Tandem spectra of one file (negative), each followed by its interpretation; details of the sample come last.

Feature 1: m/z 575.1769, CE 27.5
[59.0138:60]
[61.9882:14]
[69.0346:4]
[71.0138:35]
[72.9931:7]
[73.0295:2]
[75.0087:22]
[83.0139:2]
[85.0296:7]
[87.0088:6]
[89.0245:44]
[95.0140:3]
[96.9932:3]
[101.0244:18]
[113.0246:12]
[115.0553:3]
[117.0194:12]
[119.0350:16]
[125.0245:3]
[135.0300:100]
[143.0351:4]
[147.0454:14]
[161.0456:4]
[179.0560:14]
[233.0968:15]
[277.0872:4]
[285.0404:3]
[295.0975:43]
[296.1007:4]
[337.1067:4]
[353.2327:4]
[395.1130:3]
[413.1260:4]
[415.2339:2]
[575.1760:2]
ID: Ion formula probably C28H31O13-.
Peaks:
- 59.0138 C2H3O2-
- 71.0138 C3H3O2-
- 72.9931 C2HO3-
- 75.0087 C2H3O3-
- 85.0296 C4H5O2-
- 87.0088 C3H3O3-
- 89.0245 C3H5O3-
- 101.0244 C4H5O3-
- 113.0246 C5H5O3-
- 117.0194 C4H5O4-
- 119.0350 C4H7O4-
- 135.0300 C4H7O5-
- 147.0454 C9H7O2-
- 161.0456 C6H9O5-
- 179.0560 C6H11O6-
- 277.0872 C18H13O3-
- 295.0975 C18H15O4-
- 575.1760 C28H31O13- (precursor)

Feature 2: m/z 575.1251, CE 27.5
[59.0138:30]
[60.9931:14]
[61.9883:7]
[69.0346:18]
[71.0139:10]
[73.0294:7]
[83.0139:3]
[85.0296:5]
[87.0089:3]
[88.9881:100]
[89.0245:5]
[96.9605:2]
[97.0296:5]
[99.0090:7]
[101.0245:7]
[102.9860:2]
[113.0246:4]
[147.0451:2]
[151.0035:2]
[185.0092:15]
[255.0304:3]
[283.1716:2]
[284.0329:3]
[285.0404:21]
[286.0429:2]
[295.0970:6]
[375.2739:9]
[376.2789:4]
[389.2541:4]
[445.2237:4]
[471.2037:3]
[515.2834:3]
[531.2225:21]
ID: Low-mass fragments fit 101.0245 C4H5O3-, 99.0090 C4H3O3-, 73.0294 C3H5O2-, 71.0139 C3H3O2-, 69.0346 C4H5O-, 59.0138 C2H3O2-. Ranked ion formulas (unconfirmed): C17H28N4O16P- 0.09.

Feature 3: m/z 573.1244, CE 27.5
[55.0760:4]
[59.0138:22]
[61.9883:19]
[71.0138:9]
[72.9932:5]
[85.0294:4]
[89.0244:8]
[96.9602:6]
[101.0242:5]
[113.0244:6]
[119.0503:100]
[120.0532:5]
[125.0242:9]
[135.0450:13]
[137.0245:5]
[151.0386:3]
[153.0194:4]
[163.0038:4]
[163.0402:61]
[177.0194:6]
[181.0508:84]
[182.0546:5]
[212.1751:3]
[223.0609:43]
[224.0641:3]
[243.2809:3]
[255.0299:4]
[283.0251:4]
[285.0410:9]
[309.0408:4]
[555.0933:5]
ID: Low-mass fragments fit 113.0244 C5H5O3-, 101.0242 C4H5O3-, 89.0244 C3H5O3-, 72.9932 C2HO3-, 71.0138 C3H3O2-, 59.0138 C2H3O2-.

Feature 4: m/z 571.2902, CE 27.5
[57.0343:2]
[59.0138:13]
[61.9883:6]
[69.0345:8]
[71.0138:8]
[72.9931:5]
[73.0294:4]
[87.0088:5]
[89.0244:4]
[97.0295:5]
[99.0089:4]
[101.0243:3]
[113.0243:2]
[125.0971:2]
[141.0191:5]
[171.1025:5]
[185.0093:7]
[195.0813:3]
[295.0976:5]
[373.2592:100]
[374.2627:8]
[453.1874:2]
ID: Ion formula probably C26H48ClO11-.

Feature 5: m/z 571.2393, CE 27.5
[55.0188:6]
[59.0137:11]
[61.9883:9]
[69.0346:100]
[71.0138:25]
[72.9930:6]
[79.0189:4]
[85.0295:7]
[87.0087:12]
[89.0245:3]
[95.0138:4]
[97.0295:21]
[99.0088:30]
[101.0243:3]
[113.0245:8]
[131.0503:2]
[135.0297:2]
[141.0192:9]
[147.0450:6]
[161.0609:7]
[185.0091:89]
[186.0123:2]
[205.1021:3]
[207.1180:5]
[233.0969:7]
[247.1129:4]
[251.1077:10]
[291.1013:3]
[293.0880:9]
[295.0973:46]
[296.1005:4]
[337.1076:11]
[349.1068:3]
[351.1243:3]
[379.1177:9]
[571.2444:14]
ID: Ion formula probably C27H39O13-.
Peaks:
- 55.0188 C3H3O-
- 59.0137 C2H3O2-
- 69.0346 C4H5O-
- 71.0138 C3H3O2-
- 72.9930 C2HO3-
- 85.0295 C4H5O2-
- 87.0087 C3H3O3-
- 95.0138 C5H3O2-
- 97.0295 C5H5O2-
- 99.0088 C4H3O3-
- 113.0245 C5H5O3-
- 141.0192 C6H5O4-
- 147.0450 C9H7O2-
- 161.0609 C10H9O2-
- 185.0091 C7H5O6-
- 207.1180 C16H15-
- 247.1129 C18H15O-
- 251.1077 C17H15O2-
- 293.0880 C11H17O9-
- 571.2444 C27H39O13- (precursor)

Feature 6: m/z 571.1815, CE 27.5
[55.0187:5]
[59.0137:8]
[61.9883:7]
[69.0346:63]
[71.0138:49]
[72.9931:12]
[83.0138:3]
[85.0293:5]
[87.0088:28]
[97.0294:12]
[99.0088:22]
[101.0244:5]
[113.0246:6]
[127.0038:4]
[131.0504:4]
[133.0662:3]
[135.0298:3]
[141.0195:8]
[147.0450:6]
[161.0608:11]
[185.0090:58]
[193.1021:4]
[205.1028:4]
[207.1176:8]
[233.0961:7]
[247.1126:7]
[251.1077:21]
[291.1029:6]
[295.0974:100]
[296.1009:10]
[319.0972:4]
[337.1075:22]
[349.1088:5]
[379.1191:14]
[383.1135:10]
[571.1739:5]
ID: Likely formula C29H32O12 ([M-H]-, ion C29H31O12-).
Peaks:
- 55.0187 C3H3O-
- 59.0137 C2H3O2-
- 69.0346 C4H5O-
- 71.0138 C3H3O2-
- 72.9931 C2HO3-
- 85.0293 C4H5O2-
- 87.0088 C3H3O3-
- 97.0294 C5H5O2-
- 99.0088 C4H3O3-
- 101.0244 C4H5O3-
- 113.0246 C5H5O3-
- 141.0195 C6H5O4-
- 147.0450 C9H7O2-
- 161.0608 C10H9O2-
- 185.0090 C7H5O6-
- 205.1028 C16H13-
- 207.1176 C16H15-
- 251.1077 C17H15O2-
- 291.1029 C19H15O3-
- 295.0974 C18H15O4-
- 349.1088 C21H17O5-
- 379.1191 C22H19O6-
- 383.1135 C21H19O7-

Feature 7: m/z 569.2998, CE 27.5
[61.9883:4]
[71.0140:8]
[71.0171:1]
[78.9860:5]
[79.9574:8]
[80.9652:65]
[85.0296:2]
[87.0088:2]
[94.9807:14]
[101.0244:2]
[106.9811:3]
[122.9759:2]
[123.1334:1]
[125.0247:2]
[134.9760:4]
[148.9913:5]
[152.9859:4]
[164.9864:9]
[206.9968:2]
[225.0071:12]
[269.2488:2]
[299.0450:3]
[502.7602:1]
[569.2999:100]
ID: A weak lead: SQMG 17:0, C26H50O11S, [M-H]-.
Peaks:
- 71.0140 C3H3O2-
- 78.9860 CH3O2S-
- 80.9652 HO3S-
- 94.9807 CH3O3S-
- 106.9811 C2H3O3S-
- 134.9760 C3H3O4S-
- 148.9913 C4H5O4S-
- 152.9859 C3H5O5S-
- 164.9864 C4H5O5S-
- 299.0450 C9H15O9S-
- 569.2999 C26H49O11S- (precursor)

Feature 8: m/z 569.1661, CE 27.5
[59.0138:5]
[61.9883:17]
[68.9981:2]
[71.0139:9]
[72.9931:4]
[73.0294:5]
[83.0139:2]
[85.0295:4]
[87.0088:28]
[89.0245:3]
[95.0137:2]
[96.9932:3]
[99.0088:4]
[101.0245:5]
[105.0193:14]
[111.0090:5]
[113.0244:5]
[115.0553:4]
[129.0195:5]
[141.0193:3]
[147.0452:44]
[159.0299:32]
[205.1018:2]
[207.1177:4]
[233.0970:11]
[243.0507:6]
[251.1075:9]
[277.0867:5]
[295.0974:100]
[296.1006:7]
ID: Low-mass fragments fit 105.0193 C3H5O4-, 87.0088 C3H3O3-, 73.0294 C3H5O2-, 71.0139 C3H3O2-, 59.0138 C2H3O2-.

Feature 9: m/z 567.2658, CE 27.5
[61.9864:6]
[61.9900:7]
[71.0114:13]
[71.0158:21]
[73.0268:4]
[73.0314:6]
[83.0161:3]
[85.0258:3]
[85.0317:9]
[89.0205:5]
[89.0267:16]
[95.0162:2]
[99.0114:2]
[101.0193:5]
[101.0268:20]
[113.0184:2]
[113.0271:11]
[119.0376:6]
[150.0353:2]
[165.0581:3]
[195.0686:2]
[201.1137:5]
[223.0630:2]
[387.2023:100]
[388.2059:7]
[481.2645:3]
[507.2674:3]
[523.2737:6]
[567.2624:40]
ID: Likely formula C25H44O14 ([M-H]-, ion C25H43O14-).
Peaks:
- 201.1137 C10H17O4-
- 387.2023 C19H31O8-
- 567.2624 C25H43O14- (precursor)

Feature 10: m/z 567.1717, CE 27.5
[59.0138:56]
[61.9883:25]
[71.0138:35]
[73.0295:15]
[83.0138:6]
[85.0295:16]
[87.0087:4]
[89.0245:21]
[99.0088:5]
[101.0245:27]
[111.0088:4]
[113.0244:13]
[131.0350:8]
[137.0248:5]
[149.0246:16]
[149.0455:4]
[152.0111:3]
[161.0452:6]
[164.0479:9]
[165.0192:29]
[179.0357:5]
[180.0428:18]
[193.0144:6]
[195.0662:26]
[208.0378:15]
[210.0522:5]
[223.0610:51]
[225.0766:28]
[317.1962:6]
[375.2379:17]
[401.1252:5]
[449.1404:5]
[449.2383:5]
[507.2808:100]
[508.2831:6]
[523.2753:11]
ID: Ion formula probably C26H31O14-.
Peaks:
- 59.0138 C2H3O2-
- 71.0138 C3H3O2-
- 73.0295 C3H5O2-
- 83.0138 C4H3O2-
- 85.0295 C4H5O2-
- 89.0245 C3H5O3-
- 99.0088 C4H3O3-
- 101.0245 C4H5O3-
- 113.0244 C5H5O3-
- 131.0350 C5H7O4-
- 137.0248 C7H5O3-
- 149.0246 C8H5O3-
- 149.0455 C5H9O5-
- 161.0452 C6H9O5-
- 165.0192 C8H5O4-
- 179.0357 C9H7O4-
- 180.0428 C9H8O4-•
- 193.0144 C9H5O5-
- 195.0662 C10H11O4-
- 208.0378 C10H8O5-•
- 223.0610 C11H11O5-
- 225.0766 C11H13O5-
- 401.1252 C21H21O8-

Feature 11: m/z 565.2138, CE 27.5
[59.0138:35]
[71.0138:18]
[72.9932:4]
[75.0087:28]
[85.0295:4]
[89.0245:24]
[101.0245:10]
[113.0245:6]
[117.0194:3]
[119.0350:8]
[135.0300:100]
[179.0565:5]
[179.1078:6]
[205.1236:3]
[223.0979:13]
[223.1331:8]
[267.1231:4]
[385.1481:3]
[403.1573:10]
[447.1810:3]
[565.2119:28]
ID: Low-mass fragments fit 113.0245 C5H5O3-, 101.0245 C4H5O3-, 89.0245 C3H5O3-, 75.0087 C2H3O3-, 71.0138 C3H3O2-, 59.0138 C2H3O2-. Often a marker: 89.0245 (lactate); isomers are possible. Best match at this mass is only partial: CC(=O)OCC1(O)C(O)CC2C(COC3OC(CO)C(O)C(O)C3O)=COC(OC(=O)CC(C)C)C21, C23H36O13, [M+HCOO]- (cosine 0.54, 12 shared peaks).

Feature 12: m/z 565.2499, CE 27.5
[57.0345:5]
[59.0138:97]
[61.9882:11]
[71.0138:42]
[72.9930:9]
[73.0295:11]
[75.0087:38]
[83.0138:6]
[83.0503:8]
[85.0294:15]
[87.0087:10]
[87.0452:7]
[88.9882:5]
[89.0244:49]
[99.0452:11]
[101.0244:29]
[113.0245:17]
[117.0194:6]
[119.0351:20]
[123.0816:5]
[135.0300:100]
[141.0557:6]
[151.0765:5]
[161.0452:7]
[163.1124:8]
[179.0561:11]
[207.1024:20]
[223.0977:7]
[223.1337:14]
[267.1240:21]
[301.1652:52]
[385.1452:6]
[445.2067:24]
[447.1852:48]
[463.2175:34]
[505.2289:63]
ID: Ion formula probably C25H41O14-.
Peaks:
- 57.0345 C3H5O-
- 59.0138 C2H3O2-
- 71.0138 C3H3O2-
- 72.9930 C2HO3-
- 73.0295 C3H5O2-
- 75.0087 C2H3O3-
- 83.0138 C4H3O2-
- 83.0503 C5H7O-
- 85.0294 C4H5O2-
- 87.0087 C3H3O3-
- 87.0452 C4H7O2-
- 88.9882 C2HO4-
- 89.0244 C3H5O3-
- 99.0452 C5H7O2-
- 101.0244 C4H5O3-
- 113.0245 C5H5O3-
- 117.0194 C4H5O4-
- 119.0351 C4H7O4-
- 123.0816 C8H11O-
- 135.0300 C4H7O5-
- 141.0557 C7H9O3-
- 151.0765 C9H11O2-
- 161.0452 C6H9O5-
- 163.1124 C11H15O-
- 179.0561 C6H11O6-
- 207.1024 C12H15O3-
- 223.0977 C12H15O4-
- 223.1337 C13H19O3-
- 267.1240 C14H19O5-
- 505.2289 C23H37O12- (C2H4O2 lost)

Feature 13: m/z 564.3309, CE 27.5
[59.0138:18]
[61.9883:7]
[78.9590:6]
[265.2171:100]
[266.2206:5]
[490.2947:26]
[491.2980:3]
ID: A weak lead: LPC 17:2, C25H48NO7P, [M+CH3COO]-.
Peaks:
- 59.0138 C2H3O2-
- 78.9590 O3P-
- 265.2171 C17H29O2-
- 490.2947 C24H45NO7P- (C3H6O2 lost)

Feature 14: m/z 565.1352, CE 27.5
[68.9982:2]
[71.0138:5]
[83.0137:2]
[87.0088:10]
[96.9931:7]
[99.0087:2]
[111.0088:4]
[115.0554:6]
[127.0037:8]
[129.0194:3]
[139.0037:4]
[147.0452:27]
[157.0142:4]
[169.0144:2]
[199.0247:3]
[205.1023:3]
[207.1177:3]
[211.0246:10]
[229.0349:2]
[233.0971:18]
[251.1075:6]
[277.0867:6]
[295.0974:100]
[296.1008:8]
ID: Low-mass fragments fit 127.0037 C5H3O4-, 115.0554 C9H7-, 87.0088 C3H3O3-, 71.0138 C3H3O2-.

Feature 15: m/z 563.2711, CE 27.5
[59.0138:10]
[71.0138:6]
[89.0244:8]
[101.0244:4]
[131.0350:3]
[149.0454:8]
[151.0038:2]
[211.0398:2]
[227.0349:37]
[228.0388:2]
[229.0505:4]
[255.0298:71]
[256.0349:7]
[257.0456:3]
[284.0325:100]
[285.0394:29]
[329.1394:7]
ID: Likely formula C24H40O11 ([M+CH3COO]-, ion C26H43O13-).
Peaks:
- 59.0138 C2H3O2-
- 71.0138 C3H3O2-
- 89.0244 C3H5O3-
- 101.0244 C4H5O3-
- 149.0454 C5H9O5-
- 227.0349 C13H7O4-
- 284.0325 C15H8O6-•

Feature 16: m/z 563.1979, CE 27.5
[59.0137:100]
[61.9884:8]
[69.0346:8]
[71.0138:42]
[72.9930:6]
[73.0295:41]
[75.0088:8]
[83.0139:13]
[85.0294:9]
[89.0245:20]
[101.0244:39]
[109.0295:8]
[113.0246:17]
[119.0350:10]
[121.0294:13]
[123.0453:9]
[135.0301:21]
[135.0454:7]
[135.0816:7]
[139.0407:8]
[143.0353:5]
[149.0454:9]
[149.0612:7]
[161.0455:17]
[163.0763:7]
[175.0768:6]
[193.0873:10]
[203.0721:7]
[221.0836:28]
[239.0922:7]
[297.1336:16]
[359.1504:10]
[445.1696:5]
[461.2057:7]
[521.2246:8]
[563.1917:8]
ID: Ranked ion formulas (unconfirmed): C18H36N4O14P- 0.66; C29H31N4O6S- 0.09. Under C18H36N4O14P-: assigned ions: 297.1336 C9H22N4O5P-, 239.0922 C6H16N4O4P-, 221.0836 C13H9N4-, 203.0721 C12H11O3-, 161.0455 C6H9O5-, 149.0454 C5H9O5-, 143.0353 C6H7O4-, 139.0407 C7H7O3-, 135.0301 C4H7O5-, 119.0350 C4H7O4-, 113.0246 C5H5O3-, 109.0295 C6H5O2-, 101.0244 C4H5O3-, 89.0245 C3H5O3-, 85.0294 C4H5O2-, 83.0139 C4H3O2-, 75.0088 C2H3O3-, 73.0295 C3H5O2-, 72.9930 C2HO3-, 71.0138 C3H3O2-, 69.0346 C4H5O-, 59.0137 C2H3O2-.

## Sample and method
Study organism: Euonymus alatus
Acquired on: Q Exactive
Dataset: Reference metabolome of Euonymus alatus, several tissues, redundant spectra removed
